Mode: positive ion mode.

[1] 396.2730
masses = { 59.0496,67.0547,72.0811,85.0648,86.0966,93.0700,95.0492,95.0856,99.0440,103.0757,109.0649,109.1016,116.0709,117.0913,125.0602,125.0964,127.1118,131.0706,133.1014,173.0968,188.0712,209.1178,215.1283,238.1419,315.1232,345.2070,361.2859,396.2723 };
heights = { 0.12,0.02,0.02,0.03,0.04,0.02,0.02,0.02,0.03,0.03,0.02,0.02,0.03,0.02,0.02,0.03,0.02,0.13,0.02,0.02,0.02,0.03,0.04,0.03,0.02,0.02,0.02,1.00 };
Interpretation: Tentative composition C20H39NNaO5+. This ion alone may not settle the call. Retention 3.5 min.
Peak assignments: 59.0496 C3H7O+; 67.0547 C5H7+; 72.0811 C4H10N+; 85.0648 C5H9O+; 86.0966 C5H12N+; 93.0700 C7H9+; 95.0492 C6H7O+; 95.0856 C7H11+; 99.0440 C5H7O2+; 103.0757 C5H11O2+; 109.0649 C7H9O+; 109.1016 C8H13+; 116.0709 C5H10NO2+; 117.0913 C6H13O2+; 125.0602 C7H9O2+; 125.0964 C8H13O+; 127.1118 C8H15O+; 131.0706 C6H11O3+; 133.1014 C10H13+; 173.0968 C12H13O+; 209.1178 C12H17O3+; 215.1283 C11H19O4+; 238.1419 C11H21NNaO3+; 396.2723 C20H39NNaO5+ (precursor)

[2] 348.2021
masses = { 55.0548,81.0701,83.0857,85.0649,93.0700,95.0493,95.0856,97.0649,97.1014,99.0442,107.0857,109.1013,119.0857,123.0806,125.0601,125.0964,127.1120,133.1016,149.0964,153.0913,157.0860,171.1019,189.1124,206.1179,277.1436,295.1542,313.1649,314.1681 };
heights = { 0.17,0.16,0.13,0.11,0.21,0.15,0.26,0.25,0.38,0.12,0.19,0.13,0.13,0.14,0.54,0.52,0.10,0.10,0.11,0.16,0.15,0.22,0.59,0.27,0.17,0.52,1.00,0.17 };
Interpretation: Tentative composition C16H30NO7+. Retention 3.5 min.
Peak assignments: 55.0548 C4H7+; 81.0701 C6H9+; 83.0857 C6H11+; 85.0649 C5H9O+; 93.0700 C7H9+; 95.0493 C6H7O+; 95.0856 C7H11+; 97.0649 C6H9O+; 97.1014 C7H13+; 99.0442 C5H7O2+; 107.0857 C8H11+; 109.1013 C8H13+; 119.0857 C9H11+; 123.0806 C8H11O+; 125.0601 C7H9O2+; 125.0964 C8H13O+; 127.1120 C8H15O+; 133.1016 C10H13+; 149.0964 C10H13O+; 153.0913 C9H13O2+; 157.0860 C8H13O3+; 171.1019 C9H15O3+; 189.1124 C9H17O4+; 277.1436 C16H21O4+ (H9NO3 lost); 295.1542 C16H23O5+ (2 H2O + NH3 lost); 313.1649 C16H25O6+ (H2O + NH3 lost)

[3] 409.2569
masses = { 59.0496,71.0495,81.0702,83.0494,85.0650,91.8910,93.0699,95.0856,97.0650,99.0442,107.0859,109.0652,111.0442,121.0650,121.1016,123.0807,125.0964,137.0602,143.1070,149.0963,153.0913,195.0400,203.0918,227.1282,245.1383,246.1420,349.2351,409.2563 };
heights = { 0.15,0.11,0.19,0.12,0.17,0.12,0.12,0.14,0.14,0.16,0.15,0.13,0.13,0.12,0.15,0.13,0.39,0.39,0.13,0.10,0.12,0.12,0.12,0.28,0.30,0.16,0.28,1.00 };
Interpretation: Mass differences fit C2H4O2 to 349.2351. Small ions: 149.0963 C10H13O+, 143.1070 C8H15O2+, 137.0602 C8H9O2+, 125.0964 C8H13O+, 123.0807 C8H11O+, 121.1016 C9H13+, 121.0650 C8H9O+, 111.0442 C6H7O2+, 109.0652 C7H9O+, 107.0859 C8H11+, 99.0442 C5H7O2+, 97.0650 C6H9O+, 95.0856 C7H11+, 93.0699 C7H9+, 85.0650 C5H9O+, 83.0494 C5H7O+, 81.0702 C6H9+, 71.0495 C4H7O+, 59.0496 C3H7O+. No formula scored well. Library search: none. Retention 3.5 min.

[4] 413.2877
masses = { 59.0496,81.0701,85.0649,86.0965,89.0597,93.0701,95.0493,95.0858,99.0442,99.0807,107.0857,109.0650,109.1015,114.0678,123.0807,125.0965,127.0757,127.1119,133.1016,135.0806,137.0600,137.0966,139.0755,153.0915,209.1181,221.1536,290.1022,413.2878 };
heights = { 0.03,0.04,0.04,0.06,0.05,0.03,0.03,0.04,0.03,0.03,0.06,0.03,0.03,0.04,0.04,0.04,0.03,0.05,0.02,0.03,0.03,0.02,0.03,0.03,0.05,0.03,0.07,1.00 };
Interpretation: Small ions: 153.0915 C9H13O2+, 137.0966 C9H13O+, 135.0806 C9H11O+, 133.1016 C10H13+, 127.1119 C8H15O+, 127.0757 C7H11O2+, 125.0965 C8H13O+, 123.0807 C8H11O+, 109.1015 C8H13+, 109.0650 C7H9O+, 107.0857 C8H11+, 99.0807 C6H11O+, 99.0442 C5H7O2+, 95.0858 C7H11+, 95.0493 C6H7O+, 93.0701 C7H9+, 89.0597 C4H9O2+, 86.0965 C5H12N+, 85.0649 C5H9O+, 81.0701 C6H9+, 59.0496 C3H7O+. Often a marker: 89.0597 (polyethylene glycol unit), 86.0965 (leucine or isoleucine immonium); isomers are possible. No formula scored well. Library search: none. Retention 3.5 min.

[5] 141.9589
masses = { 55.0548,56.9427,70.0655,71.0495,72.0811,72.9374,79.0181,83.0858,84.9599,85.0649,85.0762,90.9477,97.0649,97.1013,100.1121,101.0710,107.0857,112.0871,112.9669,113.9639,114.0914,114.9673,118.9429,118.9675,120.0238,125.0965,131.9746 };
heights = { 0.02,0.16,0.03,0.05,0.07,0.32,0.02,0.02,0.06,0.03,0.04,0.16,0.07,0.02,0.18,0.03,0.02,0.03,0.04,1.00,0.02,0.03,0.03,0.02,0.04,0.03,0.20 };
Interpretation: Likely inorganic or metal-containing ion. Retention 3.5 min.

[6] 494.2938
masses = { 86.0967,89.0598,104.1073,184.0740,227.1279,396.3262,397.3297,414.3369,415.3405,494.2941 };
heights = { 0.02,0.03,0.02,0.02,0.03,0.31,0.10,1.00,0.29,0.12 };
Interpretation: C27H44NO5S+; most likely C27H43NO5S as [M+H]+. No structure assigned. Retention 3.5 min.
Peak assignments: 396.3262 C27H42NO+ (H2O4S lost); 414.3369 C27H44NO2+ (SO3 lost); 494.2941 C27H44NO5S+ (precursor)

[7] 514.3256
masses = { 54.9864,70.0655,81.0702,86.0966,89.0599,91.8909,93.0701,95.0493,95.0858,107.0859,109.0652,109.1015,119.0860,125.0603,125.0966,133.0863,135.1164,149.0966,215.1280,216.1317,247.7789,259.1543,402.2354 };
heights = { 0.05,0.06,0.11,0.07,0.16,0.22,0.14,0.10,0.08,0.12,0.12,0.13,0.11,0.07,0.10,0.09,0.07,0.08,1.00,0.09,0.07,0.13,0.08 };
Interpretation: Small ions: 149.0966 C10H13O+, 133.0863 C6H13O3+, 125.0966 C8H13O+, 125.0603 C7H9O2+, 119.0860 C9H11+, 109.1015 C8H13+, 109.0652 C7H9O+, 107.0859 C8H11+, 95.0858 C7H11+, 95.0493 C6H7O+, 93.0701 C7H9+, 89.0599 C4H9O2+, 86.0966 C5H12N+, 81.0702 C6H9+, 70.0655 C4H8N+. Often a marker: 89.0599 (polyethylene glycol unit); isomers are possible. Tentative formulas, best first: C27H45N3NaO5+, score 0.09. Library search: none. Retention 3.5 min.

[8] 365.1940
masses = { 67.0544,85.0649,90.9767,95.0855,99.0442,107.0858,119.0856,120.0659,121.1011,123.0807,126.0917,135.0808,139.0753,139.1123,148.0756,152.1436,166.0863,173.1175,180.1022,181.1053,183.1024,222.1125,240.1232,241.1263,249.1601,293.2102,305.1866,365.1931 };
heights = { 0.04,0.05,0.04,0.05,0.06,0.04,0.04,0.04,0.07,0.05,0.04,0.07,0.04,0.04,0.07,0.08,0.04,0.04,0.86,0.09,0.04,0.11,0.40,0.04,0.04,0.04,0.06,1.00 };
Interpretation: Tentative composition C18H30NaO6+. This spectrum alone may not be enough to confirm it. Some main peaks are unassigned, so the spectrum may be mixed. Retention 3.6 min.

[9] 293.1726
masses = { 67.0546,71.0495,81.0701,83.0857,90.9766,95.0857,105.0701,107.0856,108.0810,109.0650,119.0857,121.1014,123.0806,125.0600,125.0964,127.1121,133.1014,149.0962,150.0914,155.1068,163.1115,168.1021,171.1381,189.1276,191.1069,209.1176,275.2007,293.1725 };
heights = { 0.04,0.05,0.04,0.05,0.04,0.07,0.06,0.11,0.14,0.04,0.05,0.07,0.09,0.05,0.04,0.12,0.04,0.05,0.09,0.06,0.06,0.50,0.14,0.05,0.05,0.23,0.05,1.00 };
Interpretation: Tentative composition C15H26NaO4+. This spectrum alone may not be enough to confirm it. Retention 3.6 min.
Peak assignments: 67.0546 C5H7+; 71.0495 C4H7O+; 81.0701 C6H9+; 83.0857 C6H11+; 95.0857 C7H11+; 105.0701 C8H9+; 107.0856 C8H11+; 109.0650 C7H9O+; 119.0857 C9H11+; 121.1014 C9H13+; 123.0806 C8H11O+; 125.0600 C7H9O2+; 125.0964 C8H13O+; 127.1121 C8H15O+; 133.1014 C10H13+; 149.0962 C10H13O+; 155.1068 C9H15O2+; 163.1115 C11H15O+; 171.1381 C10H19O2+; 189.1276 C13H17O+; 191.1069 C12H15O2+; 209.1176 C12H17O3+ (C3H9NaO lost); 293.1725 C15H26NaO4+ (precursor)

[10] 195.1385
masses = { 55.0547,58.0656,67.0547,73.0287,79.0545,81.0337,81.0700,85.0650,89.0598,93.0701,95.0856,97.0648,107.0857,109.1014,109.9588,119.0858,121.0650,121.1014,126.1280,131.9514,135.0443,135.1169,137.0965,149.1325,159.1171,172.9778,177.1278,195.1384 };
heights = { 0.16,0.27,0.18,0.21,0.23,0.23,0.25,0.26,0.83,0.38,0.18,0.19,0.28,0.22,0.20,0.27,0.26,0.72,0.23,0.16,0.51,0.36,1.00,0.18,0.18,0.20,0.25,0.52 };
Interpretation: Mass differences fit H2O to 177.1278, 2 H2O to 159.1171, CH2O2 to 149.1325, C2H4O2 to 135.1169. Small ions: 149.1325 C11H17+, 137.0965 C9H13O+, 135.1169 C10H15+, 126.1280 C8H16N+, 121.1014 C9H13+, 121.0650 C8H9O+, 119.0858 C9H11+, 109.1014 C8H13+, 107.0857 C8H11+, 97.0648 C6H9O+, 95.0856 C7H11+, 93.0701 C7H9+, 89.0598 C4H9O2+, 85.0650 C5H9O+, 81.0700 C6H9+, 81.0337 C5H5O+, 79.0545 C6H7+, 73.0287 C3H5O2+, 67.0547 C5H7+, 58.0656 C3H8N+, 55.0547 C4H7+. Often a marker: 89.0598 (polyethylene glycol unit); isomers are possible. No formula scored well. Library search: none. Retention 3.6 min.

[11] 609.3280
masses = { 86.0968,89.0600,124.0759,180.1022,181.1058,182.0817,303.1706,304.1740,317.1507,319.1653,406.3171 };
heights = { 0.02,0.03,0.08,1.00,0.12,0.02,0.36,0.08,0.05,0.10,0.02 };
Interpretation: Tentative composition C33H45N4O7+. Retention 3.6 min.
Peak assignments: 124.0759 C7H10NO+; 180.1022 C10H14NO2+; 303.1706 C17H23N2O3+; 317.1507 C17H21N2O4+; 319.1653 C17H23N2O4+

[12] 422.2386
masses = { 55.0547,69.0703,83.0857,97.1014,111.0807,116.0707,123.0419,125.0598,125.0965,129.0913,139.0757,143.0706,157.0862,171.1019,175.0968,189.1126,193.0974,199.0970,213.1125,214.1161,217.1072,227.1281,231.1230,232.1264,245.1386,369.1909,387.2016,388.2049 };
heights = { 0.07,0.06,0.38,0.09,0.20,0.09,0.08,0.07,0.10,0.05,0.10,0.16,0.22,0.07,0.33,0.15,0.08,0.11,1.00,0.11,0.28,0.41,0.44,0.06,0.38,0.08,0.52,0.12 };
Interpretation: Tentative composition C19H36NO9+. Retention 3.6 min.
Peak assignments: 55.0547 C4H7+; 69.0703 C5H9+; 83.0857 C6H11+; 97.1014 C7H13+; 111.0807 C7H11O+; 125.0598 C7H9O2+; 125.0965 C8H13O+; 129.0913 C7H13O2+; 139.0757 C8H11O2+; 143.0706 C7H11O3+; 157.0862 C8H13O3+; 171.1019 C9H15O3+; 175.0968 C8H15O4+; 189.1126 C9H17O4+; 199.0970 C10H15O4+; 213.1125 C11H17O4+; 217.1072 C10H17O5+; 227.1281 C12H19O4+; 231.1230 C11H19O5+; 245.1386 C12H21O5+; 369.1909 C19H29O7+ (2 H2O + NH3 lost); 387.2016 C19H31O8+ (H2O + NH3 lost)

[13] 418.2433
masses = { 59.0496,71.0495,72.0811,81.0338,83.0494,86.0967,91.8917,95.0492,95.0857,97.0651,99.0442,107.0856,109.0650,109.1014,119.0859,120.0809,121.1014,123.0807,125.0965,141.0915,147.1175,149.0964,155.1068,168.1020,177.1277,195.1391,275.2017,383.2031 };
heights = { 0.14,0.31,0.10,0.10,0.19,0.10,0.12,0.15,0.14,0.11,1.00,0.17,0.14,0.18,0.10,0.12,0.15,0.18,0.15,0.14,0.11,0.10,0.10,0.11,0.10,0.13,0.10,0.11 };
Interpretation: Tentative composition C20H36NO8+. Retention 3.7 min.
Peak assignments: 59.0496 C3H7O+; 71.0495 C4H7O+; 72.0811 C4H10N+; 81.0338 C5H5O+; 83.0494 C5H7O+; 86.0967 C5H12N+; 95.0492 C6H7O+; 95.0857 C7H11+; 97.0651 C6H9O+; 99.0442 C5H7O2+; 107.0856 C8H11+; 109.0650 C7H9O+; 109.1014 C8H13+; 119.0859 C9H11+; 120.0809 C8H10N+; 121.1014 C9H13+; 123.0807 C8H11O+; 125.0965 C8H13O+; 141.0915 C8H13O2+; 147.1175 C11H15+; 149.0964 C10H13O+; 155.1068 C9H15O2+; 168.1020 C9H14NO2+; 177.1277 C12H17O+; 195.1391 C12H19O2+; 275.2017 C18H27O2+

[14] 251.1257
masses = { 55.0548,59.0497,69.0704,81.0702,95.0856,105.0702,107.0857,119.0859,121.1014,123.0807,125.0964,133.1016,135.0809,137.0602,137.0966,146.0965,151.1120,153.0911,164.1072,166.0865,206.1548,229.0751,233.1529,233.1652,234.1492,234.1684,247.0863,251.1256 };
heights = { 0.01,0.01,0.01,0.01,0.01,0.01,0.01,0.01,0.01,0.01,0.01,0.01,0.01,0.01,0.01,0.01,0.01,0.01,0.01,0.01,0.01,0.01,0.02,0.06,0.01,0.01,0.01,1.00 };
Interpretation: Small ions: 151.1120 C10H15O+, 146.0965 C10H12N+, 137.0966 C9H13O+, 125.0964 C8H13O+, 123.0807 C8H11O+, 121.1014 C9H13+, 107.0857 C8H11+, 95.0856 C7H11+, 81.0702 C6H9+, 69.0704 C5H9+, 59.0497 C3H7O+, 55.0548 C4H7+. No formula scored well. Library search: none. Retention 3.7 min.

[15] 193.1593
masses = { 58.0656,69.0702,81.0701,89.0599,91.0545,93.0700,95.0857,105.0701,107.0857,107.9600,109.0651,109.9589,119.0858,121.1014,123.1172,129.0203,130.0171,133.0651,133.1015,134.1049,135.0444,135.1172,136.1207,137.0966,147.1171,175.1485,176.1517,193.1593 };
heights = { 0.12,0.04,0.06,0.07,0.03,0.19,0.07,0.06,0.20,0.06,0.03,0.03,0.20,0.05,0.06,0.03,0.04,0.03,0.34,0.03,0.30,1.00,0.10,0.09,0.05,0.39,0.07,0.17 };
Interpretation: C13H21O+; most likely C13H20O as [M+H]+. No structure assigned. Retention 3.7 min.
Peak assignments: 81.0701 C6H9+; 93.0700 C7H9+; 95.0857 C7H11+ (C6H10O lost); 105.0701 C8H9+ (C5H12O lost); 107.0857 C8H11+ (C5H10O lost); 119.0858 C9H11+ (C4H10O lost); 121.1014 C9H13+ (C4H8O lost); 123.1172 C9H15+ (C4H6O lost); 133.1015 C10H13+ (C3H8O lost); 135.1172 C10H15+ (C3H6O lost); 137.0966 C9H13O+ (C4H8 lost); 147.1171 C11H15+ (C2H6O lost); 175.1485 C13H19+ (H2O lost); 193.1593 C13H21O+ (precursor)
Candidates for C13H20O [M+H]+, with the chance of each: 0.08 Ionone, CC(=O)C=CC1C(C)=CCCC1(C)C; 0.05 1-(3-methyl-6-prop-1-en-2-ylcyclohex-2-en-1-yl)propan-2-one, C=C(C)C1CCC(C)=CC1CC(C)=O; 0.04 pseudoionone, CC(=O)C=CC=C(C)CCC=C(C)C; 0.83 other

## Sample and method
Sample origin: Homo sapiens
MS platform: Q Exactive
Study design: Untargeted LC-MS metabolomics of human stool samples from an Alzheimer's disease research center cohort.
Material: stool
Project: U19 Stanford ADRC Samples
